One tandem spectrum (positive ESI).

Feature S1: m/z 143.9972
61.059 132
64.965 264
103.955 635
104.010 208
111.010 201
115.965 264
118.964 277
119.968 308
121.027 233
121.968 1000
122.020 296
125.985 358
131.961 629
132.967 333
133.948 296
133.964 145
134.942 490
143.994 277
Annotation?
Reads as inorganic or metal-containing ion. (p = 0.65). Retention time: 47.6 min.

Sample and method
Source: Mus musculus
MS platform: maXis
Study design: Mass spectrometry of mouse samples from a maternal immune stimulation model of autism. Samples cover feces, intestine, cecum, brain and serum, plus plant feed and control runs.
Run details: material: feces
Project: Autism MIA mouse model 20140808
Keywords: proteomics
Repository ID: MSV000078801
